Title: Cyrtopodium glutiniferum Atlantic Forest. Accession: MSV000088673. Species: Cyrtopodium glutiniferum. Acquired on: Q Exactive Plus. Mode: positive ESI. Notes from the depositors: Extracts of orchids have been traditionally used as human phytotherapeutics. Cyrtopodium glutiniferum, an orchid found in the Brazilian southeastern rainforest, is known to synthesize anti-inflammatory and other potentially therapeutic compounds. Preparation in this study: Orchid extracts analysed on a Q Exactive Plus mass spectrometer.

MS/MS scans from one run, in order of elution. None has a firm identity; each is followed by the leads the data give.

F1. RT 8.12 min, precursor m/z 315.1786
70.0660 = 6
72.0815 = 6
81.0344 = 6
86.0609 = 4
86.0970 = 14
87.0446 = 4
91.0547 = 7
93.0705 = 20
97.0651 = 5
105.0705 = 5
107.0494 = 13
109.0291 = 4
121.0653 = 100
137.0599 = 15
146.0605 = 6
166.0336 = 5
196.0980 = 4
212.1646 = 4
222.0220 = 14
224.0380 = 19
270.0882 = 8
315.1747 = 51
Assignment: By mass alone: 146.0605 C9H8NO+, 121.0653 C8H9O+, 107.0494 C7H7O+, 97.0651 C6H9O+, 93.0705 C7H9+, 91.0547 C7H7+, 86.0970 C5H12N+, 72.0815 C4H10N+. No confident formula. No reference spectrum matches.

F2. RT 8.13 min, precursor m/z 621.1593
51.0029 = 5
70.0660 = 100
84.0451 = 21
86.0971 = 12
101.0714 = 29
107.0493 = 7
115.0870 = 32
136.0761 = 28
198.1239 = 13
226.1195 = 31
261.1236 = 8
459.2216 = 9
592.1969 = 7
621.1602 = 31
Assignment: By mass alone: 136.0761 C8H10NO+, 115.0870 C5H11N2O+, 107.0493 C7H7O+, 101.0714 C4H9N2O+, 86.0971 C5H12N+, 84.0451 C4H6NO+. No confident formula. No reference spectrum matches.

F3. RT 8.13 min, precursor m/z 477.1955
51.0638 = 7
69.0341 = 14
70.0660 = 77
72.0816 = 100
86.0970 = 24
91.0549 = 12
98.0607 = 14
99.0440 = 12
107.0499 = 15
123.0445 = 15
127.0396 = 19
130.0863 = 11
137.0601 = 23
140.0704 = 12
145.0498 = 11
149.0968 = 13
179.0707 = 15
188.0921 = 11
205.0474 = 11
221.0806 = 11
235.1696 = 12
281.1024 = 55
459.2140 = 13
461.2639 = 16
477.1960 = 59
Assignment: By mass alone: 149.0968 C10H13O+, 127.0396 C6H7O3+, 123.0445 C7H7O2+, 107.0499 C7H7O+, 98.0607 C5H8NO+, 91.0549 C7H7+, 86.0970 C5H12N+, 72.0816 C4H10N+, 69.0341 C4H5O+. No confident formula. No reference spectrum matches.

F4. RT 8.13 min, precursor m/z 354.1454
103.0759 = 4 <C5H11O2+>
122.0603 = 5 <C7H8NO+>
130.0656 = 69 <C9H8N+>
131.0690 = 8
134.0605 = 20 <C8H8NO+>
136.0760 = 10 <C8H10NO+>
146.0601 = 4 <C9H8NO+>
150.0555 = 74 <C8H8NO2+>
151.0585 = 7
152.0710 = 71 <C8H10NO2+>
153.0747 = 9
159.0921 = 12 <C10H11N2+>
161.0715 = 4 <C9H9N2O+>
163.0871 = 40 <C9H11N2O+>
164.0902 = 4
181.0975 = 9 <C9H13N2O2+>
188.0715 = 4 <C11H10NO2+>
207.0766 = 14 <C10H11N2O3+>
225.0876 = 30 <C10H13N2O4+>
226.0906 = 5
249.1030 = 16 <C16H13N2O+>
250.1055 = 4
263.1189 = 10 <C17H15N2O+ (loss of C2H5NO3)>
267.1141 = 9 <C16H15N2O2+ (loss of C3H5NO2)>
275.1186 = 20 <C18H15N2O+ (loss of CH5NO3)>
276.1224 = 6
279.1133 = 6 <C17H15N2O2+ (loss of C2H5NO2)>
280.1191 = 4
281.1292 = 37 <C17H17N2O2+ (loss of C2H3NO2)>
282.1337 = 10
292.1450 = 14 <C18H18N3O+ (loss of CH2O3)>
293.1281 = 18
294.1310 = 4
310.1558 = 25 <C18H20N3O2+ (loss of CO2)>
311.1585 = 8
354.1456 = 100 <C19H20N3O4+ (precursor)>
Assignment: Likely formula C19H19N3O4 ([M+H]+, ion C19H20N3O4+).
Chance of each structure for C19H19N3O4 [M+H]+: Cc1ncc(CO)c(C2NC(C(=O)O)Cc3c2[nH]c2ccccc32)c1O, p=0.46; Cc1ncc(CO)c(C=NC(Cc2c[nH]c3ccccc23)C(=O)O)c1O, p=0.09; O=C(O)C1=CC(=CC=NC(Cc2c[nH]c3ccccc23)C(=O)O)CCN1, p=0.03; other, p=0.42

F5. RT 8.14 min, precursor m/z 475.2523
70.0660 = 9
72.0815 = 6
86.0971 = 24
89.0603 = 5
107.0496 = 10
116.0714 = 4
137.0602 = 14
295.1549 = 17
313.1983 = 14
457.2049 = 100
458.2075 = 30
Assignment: By mass alone: 107.0496 C7H7O+, 86.0971 C5H12N+, 72.0815 C4H10N+. No confident formula. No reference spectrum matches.

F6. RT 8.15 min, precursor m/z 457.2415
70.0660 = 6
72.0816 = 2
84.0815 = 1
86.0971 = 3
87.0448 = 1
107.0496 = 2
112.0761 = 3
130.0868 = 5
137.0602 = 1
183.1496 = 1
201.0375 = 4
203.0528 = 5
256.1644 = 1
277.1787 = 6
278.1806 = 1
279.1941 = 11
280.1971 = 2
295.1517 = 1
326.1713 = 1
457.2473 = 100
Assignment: Mass differences fit C6H12O6 to 277.1787. By mass alone: 130.0868 C6H12NO2+, 112.0761 C6H10NO+, 107.0496 C7H7O+, 86.0971 C5H12N+, 84.0815 C5H10N+. No confident formula. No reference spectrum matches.

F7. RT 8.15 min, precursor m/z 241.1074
71.0499 = 13 <C4H7O+>
79.0547 = 12 <C6H7+>
80.0500 = 10
81.0343 = 51 <C5H5O+>
81.0705 = 28 <C6H9+>
83.0496 = 10 <C5H7O+>
85.0291 = 10 <C4H5O2+>
85.0653 = 23 <C5H9O+>
91.0549 = 32 <C7H7+>
93.0375 = 100
93.0706 = 29 <C7H9+>
95.0859 = 24 <C7H11+>
96.0812 = 31
97.0656 = 12 <C6H9O+>
99.0446 = 23 <C5H7O2+>
105.0700 = 14 <C8H9+>
107.0862 = 24 <C8H11+>
110.0605 = 21
111.0445 = 22 <C6H7O2+>
111.0815 = 11 <C7H11O+>
117.0704 = 48 <C9H9+>
123.0809 = 28 <C8H11O+>
135.0809 = 13 <C9H11O+>
135.0924 = 12
145.0648 = 12 <C10H9O+ (loss of C2H8O4)>
149.0965 = 10 <C10H13O+ (loss of C2H4O4)>
163.0754 = 24 <C10H11O2+ (loss of C2H6O3)>
163.0871 = 20
177.0911 = 19 <C11H13O2+ (loss of CH2O2 + H2O)>
196.0974 = 13
196.1332 = 22
223.1118 = 12
223.1472 = 10
224.0922 = 43
224.1288 = 10
225.1031 = 27
Assignment: Likely formula C12H16O5 ([M+H]+, ion C12H17O5+).
Chance of each structure for C12H16O5 [M+H]+: 2-carboxyethyl-5-furanpentanoic acid, O=C(O)CCCCc1ccc(CCC(=O)O)o1, p=0.10; other, p=0.90

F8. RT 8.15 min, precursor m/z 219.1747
79.0551 = 8 <C6H7+>
81.0706 = 17 <C6H9+>
91.0549 = 18 <C7H7+>
93.0705 = 12 <C7H9+>
95.0499 = 12 <C6H7O+>
95.0862 = 13 <C7H11+>
96.0533 = 8
105.0705 = 25 <C8H9+>
107.0863 = 14 <C8H11+>
109.1017 = 10 <C8H13+>
117.0704 = 18 <C9H9+>
119.0859 = 15 <C9H11+>
121.1015 = 10 <C9H13+ (loss of C6H10O)>
122.0605 = 8
131.0861 = 25 <C10H11+ (loss of C5H12O)>
132.0813 = 19
133.1018 = 29 <C10H13+ (loss of C5H10O)>
145.0851 = 8
145.1016 = 31 <C11H13+ (loss of C4H10O)>
147.1170 = 10 <C11H15+ (loss of C4H8O)>
159.0920 = 18
159.1173 = 36 <C12H15+ (loss of C3H8O)>
160.0761 = 100
161.0798 = 16
161.1331 = 8 <C12H17+ (loss of C3H6O)>
173.0806 = 10
173.1331 = 20 <C13H17+ (loss of C2H6O)>
191.1438 = 10 <C13H19O+ (loss of C2H4)>
201.0751 = 14
201.1278 = 12
201.1641 = 26 <C15H21+ (loss of H2O)>
202.0868 = 70
202.1678 = 7
203.0905 = 16
203.1431 = 8 <C14H19O+ (loss of CH4)>
219.1747 = 67 <C15H23O+ (precursor)>
Assignment: The ion is C15H23O+.

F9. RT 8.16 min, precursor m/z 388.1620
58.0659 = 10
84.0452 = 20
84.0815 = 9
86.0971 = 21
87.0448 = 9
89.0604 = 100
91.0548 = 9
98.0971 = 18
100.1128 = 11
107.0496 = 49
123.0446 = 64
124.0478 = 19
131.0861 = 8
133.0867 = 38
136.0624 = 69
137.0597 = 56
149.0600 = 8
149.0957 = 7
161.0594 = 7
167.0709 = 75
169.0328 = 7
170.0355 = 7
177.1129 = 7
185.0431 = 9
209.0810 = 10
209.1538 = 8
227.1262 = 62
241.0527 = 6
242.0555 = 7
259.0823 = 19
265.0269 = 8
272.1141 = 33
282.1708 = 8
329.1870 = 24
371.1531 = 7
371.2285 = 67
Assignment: By mass alone: 136.0624 C5H6N5+, 133.0867 C6H13O3+, 131.0861 C10H11+, 123.0446 C7H7O2+, 107.0496 C7H7O+, 100.1128 C6H14N+, 98.0971 C6H12N+, 91.0548 C7H7+, 89.0604 C4H9O2+, 87.0448 C4H7O2+, 86.0971 C5H12N+, 84.0815 C5H10N+, 84.0452 C4H6NO+. No confident formula. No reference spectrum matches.

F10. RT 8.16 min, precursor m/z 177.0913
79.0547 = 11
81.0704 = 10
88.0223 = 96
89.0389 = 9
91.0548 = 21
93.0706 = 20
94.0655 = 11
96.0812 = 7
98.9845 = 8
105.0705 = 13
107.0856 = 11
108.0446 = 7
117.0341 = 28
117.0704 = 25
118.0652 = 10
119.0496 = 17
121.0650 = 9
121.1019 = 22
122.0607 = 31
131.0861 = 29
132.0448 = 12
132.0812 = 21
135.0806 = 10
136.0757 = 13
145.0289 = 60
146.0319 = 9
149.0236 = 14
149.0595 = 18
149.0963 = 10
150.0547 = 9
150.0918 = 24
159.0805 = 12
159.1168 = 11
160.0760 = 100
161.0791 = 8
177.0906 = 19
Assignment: Tentative composition C11H13O2+.

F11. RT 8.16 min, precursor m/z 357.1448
55.0187 = 5 <C3H3O+>
59.0501 = 26 <C3H7O+>
70.0659 = 24 <C4H8N+>
86.0969 = 5 <C5H12N+>
88.0763 = 4 <C4H10NO+>
89.0604 = 16
103.0757 = 22 <C5H11O2+>
107.0494 = 5 <C7H7O+>
116.0712 = 14 <C5H10NO2+>
121.0655 = 6 <C8H9O+>
123.0443 = 5 <C7H7O2+>
126.0916 = 5 <C7H12NO+>
130.0657 = 6 <C9H8N+>
133.0862 = 6
137.0602 = 100 <C8H9O2+>
147.1020 = 8 <C7H15O3+>
151.0393 = 21 <C8H7O3+>
158.0603 = 5 <C10H8NO+>
158.0927 = 4
161.0599 = 15 <C10H9O2+>
162.0558 = 4 <C9H8NO2+>
162.0678 = 13 <C10H10O2+•>
172.0398 = 5 <C10H6NO2+>
175.0747 = 4
175.0877 = 13 <C10H11N2O+>
177.0550 = 16 <C10H9O3+>
195.0644 = 5
203.0713 = 14 <C12H11O3+>
204.0664 = 23 <C11H10NO3+>
215.0712 = 6 <C13H11O3+>
219.0793 = 5
221.0934 = 24 <C11H13N2O3+>
277.0871 = 5 <C18H13O3+ (loss of CH8N2O2)>
339.1784 = 38
340.1795 = 8
341.2178 = 34
Assignment: [M+H]+ of C19H20N2O5; best candidate, uncertain: COc1cc(CNC(Cc2c[nH]c3ccc(O)cc23)C(=O)O)ccc1O.
Chance of each structure for C19H20N2O5 [M+H]+: COc1cc(CNC(Cc2c[nH]c3ccc(O)cc23)C(=O)O)ccc1O, p=0.65; other, p=0.35

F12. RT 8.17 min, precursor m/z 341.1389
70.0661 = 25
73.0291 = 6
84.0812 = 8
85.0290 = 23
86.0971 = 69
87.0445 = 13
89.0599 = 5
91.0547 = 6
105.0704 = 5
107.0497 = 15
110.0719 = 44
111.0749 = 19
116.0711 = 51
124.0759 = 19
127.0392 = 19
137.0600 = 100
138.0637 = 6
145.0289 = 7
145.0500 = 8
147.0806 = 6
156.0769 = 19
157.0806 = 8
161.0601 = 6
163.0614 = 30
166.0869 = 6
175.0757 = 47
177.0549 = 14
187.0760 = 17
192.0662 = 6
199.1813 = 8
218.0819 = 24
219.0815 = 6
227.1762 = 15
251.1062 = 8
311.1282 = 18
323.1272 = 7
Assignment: Mass differences fit CH2O to 311.1282. By mass alone: 163.0614 C6H11O5+, 145.0500 C6H9O4+, 127.0392 C6H7O3+, 124.0759 C7H10NO+, 116.0711 C5H10NO2+, 110.0719 C5H8N3+, 107.0497 C7H7O+, 105.0704 C8H9+, 91.0547 C7H7+, 89.0599 C4H9O2+, 87.0445 C4H7O2+, 86.0971 C5H12N+, 85.0290 C4H5O2+, 84.0812 C5H10N+, 73.0291 C3H5O2+. No confident formula. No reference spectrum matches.

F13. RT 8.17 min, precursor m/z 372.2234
70.0659 = 9
73.0293 = 100 <C3H5O2+>
86.0972 = 46
89.0605 = 73 <C4H9O2+>
101.0717 = 4
107.0499 = 5 <C7H7O+>
132.1024 = 16
133.0863 = 35 <C6H13O3+>
137.0599 = 15 <C8H9O2+>
145.0286 = 18 <C9H5O2+>
169.0865 = 19 <C9H13O3+>
171.1134 = 13
177.0552 = 17 <C10H9O3+>
177.1128 = 16 <C8H17O4+>
201.0554 = 9
210.1186 = 8
242.1507 = 4
270.0773 = 16
327.2023 = 50 <C14H31O8+ (loss of CH3NO)>
328.2061 = 13
355.1977 = 37 <C15H31O9+ (loss of NH3)>
355.2361 = 5
356.2009 = 11
Assignment: Tentative composition C15H34NO9+.

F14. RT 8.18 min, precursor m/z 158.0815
55.9353 = 30
57.0342 = 23 <C3H5O+>
67.0550 = 23 <C5H7+ (loss of C2H5NO3)>
69.0342 = 9 <C4H5O+ (loss of C3H7NO2)>
70.0660 = 33 <C4H8N+ (loss of C3H4O3)>
71.0498 = 16 <C4H7O+ (loss of C3H5NO2)>
72.0452 = 69 <C3H6NO+ (loss of C4H6O2)>
72.0815 = 20 <C4H10N+ (loss of C3H2O3)>
81.0707 = 33 <C6H9+ (loss of CH3NO3)>
84.0816 = 49 <C5H10N+ (loss of C2H2O3)>
85.0291 = 19 <C4H5O2+ (loss of C3H7NO)>
91.0547 = 25
95.0500 = 39 <C6H7O+ (loss of CH5NO2)>
95.0863 = 9
96.0450 = 10 <C5H6NO+ (loss of C2H6O2)>
98.0608 = 48 <C5H8NO+ (loss of C2H4O2)>
98.0971 = 9
99.0446 = 20 <C5H7O2+ (loss of C2H5NO)>
100.0763 = 19 <C5H10NO+ (loss of C2H2O2)>
105.0704 = 19
112.0763 = 82 <C6H10NO+ (loss of CH2O2)>
114.0555 = 29 <C5H8NO2+ (loss of C2H4O)>
116.0711 = 29 <C5H10NO2+ (loss of C2H2O)>
117.0703 = 86
119.0864 = 9
130.0656 = 36
130.0863 = 13 <C6H12NO2+ (loss of CO)>
131.0498 = 18
131.0861 = 88
140.0711 = 52 <C7H10NO2+ (loss of H2O)>
140.1072 = 10
141.0194 = 13
144.0571 = 16
144.0935 = 21
146.9619 = 23
158.0817 = 100 <C7H12NO3+ (precursor)>
Assignment: Likely formula C7H11NO3 ([M+H]+, ion C7H12NO3+).

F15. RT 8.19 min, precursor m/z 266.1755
69.0343 = 15 <C4H5O+>
71.0498 = 21 <C4H7O+>
73.0291 = 15 <C3H5O2+>
79.0549 = 17 <C6H7+>
81.0343 = 14 <C5H5O+>
81.0707 = 31 <C6H9+>
83.0498 = 16 <C5H7O+>
91.0549 = 22 <C7H7+>
93.0705 = 28 <C7H9+>
95.0861 = 23 <C7H11+>
97.0654 = 31 <C6H9O+>
98.9850 = 26
99.0809 = 19 <C6H11O+>
105.0705 = 29 <C8H9+>
107.0497 = 34 <C7H7O+>
107.0861 = 24 <C8H11+>
109.0290 = 15 <C6H5O2+>
109.0653 = 16 <C7H9O+>
109.1016 = 23 <C8H13+>
111.0809 = 19 <C7H11O+>
119.0857 = 15 <C9H11+>
121.0654 = 24 <C8H9O+>
123.0807 = 17 <C8H11O+>
127.1120 = 20 <C8H15O+>
135.1173 = 14 <C10H15+>
149.0963 = 16 <C10H13O+>
155.1067 = 13 <C9H15O2+>
158.0605 = 14
159.0683 = 100
160.0742 = 18
163.1113 = 25
165.1276 = 14 <C11H17O+>
177.0552 = 52
249.1106 = 23
249.1853 = 24
266.1757 = 15 <C15H24NO3+ (precursor)>
Assignment: Tentative composition C15H24NO3+.

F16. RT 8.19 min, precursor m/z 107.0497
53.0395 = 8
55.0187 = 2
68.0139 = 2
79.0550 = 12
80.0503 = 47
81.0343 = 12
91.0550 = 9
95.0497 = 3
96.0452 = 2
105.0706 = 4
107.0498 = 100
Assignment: The ion is C7H7O+. Possibly formed in the source.
